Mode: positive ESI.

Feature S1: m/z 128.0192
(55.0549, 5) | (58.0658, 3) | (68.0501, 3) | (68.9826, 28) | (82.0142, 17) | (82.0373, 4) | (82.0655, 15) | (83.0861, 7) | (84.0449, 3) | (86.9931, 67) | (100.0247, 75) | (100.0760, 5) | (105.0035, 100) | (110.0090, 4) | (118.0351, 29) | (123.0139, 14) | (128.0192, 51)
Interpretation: Probably not a sample metabolite as such: magnesium adduct ion, MgC3H6NO3+. Confidence 0.73. It comes off at 1.9 min.

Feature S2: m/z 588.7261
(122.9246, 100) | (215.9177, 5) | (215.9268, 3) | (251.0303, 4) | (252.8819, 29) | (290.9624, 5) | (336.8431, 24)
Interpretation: Reads as inorganic or metal-containing ion. Confidence 0.80. It comes off at 1.8 min.

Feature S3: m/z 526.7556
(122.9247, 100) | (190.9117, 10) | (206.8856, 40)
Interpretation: Reads as inorganic or metal-containing ion. Confidence 0.80. It comes off at 1.8 min.

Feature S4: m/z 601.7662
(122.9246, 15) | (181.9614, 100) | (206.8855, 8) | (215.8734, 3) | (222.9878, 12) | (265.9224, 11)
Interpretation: Reads as inorganic or metal-containing ion. Confidence 0.80. It comes off at 1.9 min.

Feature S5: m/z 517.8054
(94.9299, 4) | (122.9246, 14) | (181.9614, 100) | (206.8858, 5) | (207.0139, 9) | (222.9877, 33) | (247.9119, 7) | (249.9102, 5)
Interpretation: Reads as inorganic or metal-containing ion. Confidence 0.80. It comes off at 1.9 min.

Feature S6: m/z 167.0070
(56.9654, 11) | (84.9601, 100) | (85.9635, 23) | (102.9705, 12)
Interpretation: Reads as inorganic or metal-containing ion. Confidence 0.80. It comes off at 1.7 min.

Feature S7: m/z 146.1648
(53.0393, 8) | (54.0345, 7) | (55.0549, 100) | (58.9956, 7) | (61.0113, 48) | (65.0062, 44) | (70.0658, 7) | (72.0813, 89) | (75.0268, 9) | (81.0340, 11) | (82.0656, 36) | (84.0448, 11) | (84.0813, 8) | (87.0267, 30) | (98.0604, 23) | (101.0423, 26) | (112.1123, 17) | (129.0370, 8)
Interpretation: [M+H]+ of C7H19N3, probably spermidine, NCCCCNCCCN. Much of the strong signal is not assigned to this ion. It comes off at 1.9 min.

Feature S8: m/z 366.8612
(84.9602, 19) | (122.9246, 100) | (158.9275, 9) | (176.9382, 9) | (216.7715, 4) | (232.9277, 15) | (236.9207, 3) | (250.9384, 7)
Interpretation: Reads as inorganic or metal-containing ion. Confidence 0.80. It comes off at 1.8 min.

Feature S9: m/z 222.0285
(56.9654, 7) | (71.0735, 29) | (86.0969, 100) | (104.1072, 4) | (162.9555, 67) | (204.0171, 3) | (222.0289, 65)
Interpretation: [M+K]+ of C5H14NO4P; best candidate, uncertain: Phosphocholine, C[N+](C)(C)CCOP(=O)([O-])O. Confidence 0.57. It comes off at 1.9 min.
Annotated peaks: 86.0969: C5H12N+; 162.9555: C2H5KO4P+; 222.0289: C5H14KNO4P+ precursor
Structure candidates for C5H14NO4P [M+K]+, most likely first: 57% Phosphocholine, C[N+](C)(C)CCOP(=O)([O-])O; 43% not listed

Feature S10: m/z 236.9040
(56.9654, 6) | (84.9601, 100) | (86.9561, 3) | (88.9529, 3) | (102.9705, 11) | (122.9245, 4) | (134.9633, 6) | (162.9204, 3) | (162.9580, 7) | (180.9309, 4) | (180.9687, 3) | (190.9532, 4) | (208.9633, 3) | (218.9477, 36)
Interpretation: Reads as inorganic or metal-containing ion. Confidence 0.80. It comes off at 1.7 min.

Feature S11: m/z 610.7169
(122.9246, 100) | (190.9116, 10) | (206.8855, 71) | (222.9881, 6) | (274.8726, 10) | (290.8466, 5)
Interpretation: Reads as inorganic or metal-containing ion. Confidence 0.80. It comes off at 1.8 min.

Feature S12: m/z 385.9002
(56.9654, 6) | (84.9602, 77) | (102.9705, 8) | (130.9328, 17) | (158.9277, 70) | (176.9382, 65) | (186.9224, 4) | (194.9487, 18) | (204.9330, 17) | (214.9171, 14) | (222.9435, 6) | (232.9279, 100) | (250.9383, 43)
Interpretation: Reads as inorganic or metal-containing ion. Confidence 0.80. It comes off at 1.7 min.

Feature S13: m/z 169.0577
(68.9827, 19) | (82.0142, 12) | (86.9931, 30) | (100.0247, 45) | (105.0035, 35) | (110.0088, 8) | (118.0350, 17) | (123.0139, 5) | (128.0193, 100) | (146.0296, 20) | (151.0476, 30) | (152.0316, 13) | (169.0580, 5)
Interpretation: [M+Na]+ of C5H10N2O3; a weak lead is Glutamine, NC(=O)CCC(N)C(=O)O or something close to it. Confidence 0.59. It comes off at 1.9 min.
Annotated peaks: 151.0476: C5H8N2NaO2+; 152.0316: C5H7NNaO3+; 169.0580: C5H10N2NaO3+ precursor
Structure candidates for C5H10N2O3 [M+Na]+, most likely first: 29% Glutamine, NC(=O)CCC(N)C(=O)O; 4% Isoglutamine, NC(=O)C(N)CCC(=O)O; 67% not listed

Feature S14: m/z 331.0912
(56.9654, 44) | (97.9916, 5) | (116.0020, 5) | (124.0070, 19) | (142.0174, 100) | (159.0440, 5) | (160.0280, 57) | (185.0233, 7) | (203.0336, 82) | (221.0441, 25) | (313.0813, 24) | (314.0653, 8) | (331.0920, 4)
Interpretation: Probably not a sample metabolite as such: calcium adduct ion, CaC10H19N4O6+. Confidence 0.59. It comes off at 1.9 min.

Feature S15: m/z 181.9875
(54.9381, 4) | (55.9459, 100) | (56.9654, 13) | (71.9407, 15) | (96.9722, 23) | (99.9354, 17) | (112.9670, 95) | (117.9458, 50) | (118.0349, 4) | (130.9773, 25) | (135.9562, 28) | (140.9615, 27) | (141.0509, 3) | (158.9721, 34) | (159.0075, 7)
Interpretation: Reads as inorganic or metal-containing ion. Confidence 0.80. It comes off at 1.7 min.

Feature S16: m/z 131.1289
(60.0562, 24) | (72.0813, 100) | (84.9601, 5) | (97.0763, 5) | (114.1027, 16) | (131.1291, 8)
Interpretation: [M+H]+ of C5H14N4; best candidate, uncertain: Agmatine, N=C(N)NCCCCN. Class: Organonitrogen compounds. Confidence 0.68. It comes off at 1.7 min.
Annotated peaks: 72.0813: C4H10N+; 114.1027: C5H12N3+; 131.1291: C5H15N4+ precursor
Structure candidates for C5H14N4 [M+H]+, most likely first: 68% Agmatine, N=C(N)NCCCCN; 32% not listed

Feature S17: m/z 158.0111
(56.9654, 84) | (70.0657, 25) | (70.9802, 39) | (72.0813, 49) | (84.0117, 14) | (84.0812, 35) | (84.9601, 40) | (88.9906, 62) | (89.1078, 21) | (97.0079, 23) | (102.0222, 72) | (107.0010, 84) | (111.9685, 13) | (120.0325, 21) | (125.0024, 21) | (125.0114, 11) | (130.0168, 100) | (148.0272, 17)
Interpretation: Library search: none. No formula scored well. Precursor loses CO to 130.0168, C2H2O3 to 84.0117. It comes off at 1.7 min.

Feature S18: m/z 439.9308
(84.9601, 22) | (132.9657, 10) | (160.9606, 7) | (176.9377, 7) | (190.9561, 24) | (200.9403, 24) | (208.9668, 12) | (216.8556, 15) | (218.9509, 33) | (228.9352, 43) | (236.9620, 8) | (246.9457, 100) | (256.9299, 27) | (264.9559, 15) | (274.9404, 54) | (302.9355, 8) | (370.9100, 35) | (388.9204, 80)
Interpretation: Reads as inorganic or metal-containing ion. Confidence 0.80. It comes off at 1.7 min.

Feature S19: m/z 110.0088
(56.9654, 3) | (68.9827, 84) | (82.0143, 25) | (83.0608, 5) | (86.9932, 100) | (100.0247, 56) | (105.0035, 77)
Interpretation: Probably not a sample metabolite as such: magnesium adduct ion, MgC3H4NO2+. Confidence 0.97. It comes off at 1.8 min.

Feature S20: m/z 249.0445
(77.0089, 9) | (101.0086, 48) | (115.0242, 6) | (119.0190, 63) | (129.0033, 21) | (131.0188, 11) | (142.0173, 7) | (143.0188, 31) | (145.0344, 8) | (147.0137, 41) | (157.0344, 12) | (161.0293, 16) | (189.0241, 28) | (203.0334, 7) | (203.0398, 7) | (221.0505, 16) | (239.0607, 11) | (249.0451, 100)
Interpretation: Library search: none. No formula scored well. Precursor loses CO to 221.0505, CH2O2 to 203.0398, C2H4O2 to 189.0241. It comes off at 1.9 min.

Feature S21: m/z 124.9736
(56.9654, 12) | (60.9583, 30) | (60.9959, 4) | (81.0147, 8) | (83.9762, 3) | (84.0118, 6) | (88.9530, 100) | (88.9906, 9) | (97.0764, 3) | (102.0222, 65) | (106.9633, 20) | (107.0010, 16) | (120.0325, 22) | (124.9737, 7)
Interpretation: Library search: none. No formula scored well. Precursor loses H2O to 106.9633, 2 H2O to 88.9530, CH2O2 + H2O to 60.9583. It comes off at 1.7 min.

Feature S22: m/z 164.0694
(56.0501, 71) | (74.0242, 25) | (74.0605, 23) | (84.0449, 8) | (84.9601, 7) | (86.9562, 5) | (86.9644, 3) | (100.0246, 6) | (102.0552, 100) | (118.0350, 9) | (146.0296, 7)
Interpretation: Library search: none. Ranked ion formulas (unconfirmed): C9H10NO2+, score 0.62. The first would be C9H9NO2 as [M+H]+. If C9H10NO2+: fragments: 84.0449 C4H6NO+, 74.0242 C2H4NO2+, 56.0501 C3H6N+. It comes off at 1.8 min.

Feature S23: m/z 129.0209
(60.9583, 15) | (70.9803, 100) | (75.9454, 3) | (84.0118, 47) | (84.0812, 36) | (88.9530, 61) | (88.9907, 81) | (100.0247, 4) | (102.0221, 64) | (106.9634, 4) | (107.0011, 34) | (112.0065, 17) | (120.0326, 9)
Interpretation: Probably not a sample metabolite as such: calcium adduct ion, CaC2H7N3O+. Confidence 0.54. It comes off at 1.7 min.

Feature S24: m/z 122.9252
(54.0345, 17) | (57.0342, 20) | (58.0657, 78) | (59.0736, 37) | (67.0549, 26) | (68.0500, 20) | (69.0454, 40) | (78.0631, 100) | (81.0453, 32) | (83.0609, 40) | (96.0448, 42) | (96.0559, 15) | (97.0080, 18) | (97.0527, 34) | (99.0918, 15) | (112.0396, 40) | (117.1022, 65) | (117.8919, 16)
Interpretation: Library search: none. No formula scored well. It comes off at 1.9 min.

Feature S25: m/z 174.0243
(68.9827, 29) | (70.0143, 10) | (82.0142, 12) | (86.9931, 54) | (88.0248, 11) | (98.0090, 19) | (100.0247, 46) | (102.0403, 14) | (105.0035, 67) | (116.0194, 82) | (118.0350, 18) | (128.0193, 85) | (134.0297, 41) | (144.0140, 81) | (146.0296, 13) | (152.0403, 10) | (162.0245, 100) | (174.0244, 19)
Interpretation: Probably not a sample metabolite as such: magnesium adduct ion, MgC4H8NO5+. A better scan would help confirm this. Confidence 0.88. It comes off at 1.9 min.

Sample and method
Organism: Arabidopsis thaliana
Acquired on: Q Exactive
Study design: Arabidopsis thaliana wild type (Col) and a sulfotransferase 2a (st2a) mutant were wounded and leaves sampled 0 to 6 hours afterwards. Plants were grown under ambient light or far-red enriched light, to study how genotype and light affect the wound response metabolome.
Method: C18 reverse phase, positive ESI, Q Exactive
Time: 1 h after wounding
Treatment: wounding
Setting: far-red enriched light
Material: leaves
Genotype: wild type (Col)
Extract: methanol-water (1:1)
Project: Athaliana WT mutant 0-6h positive mode
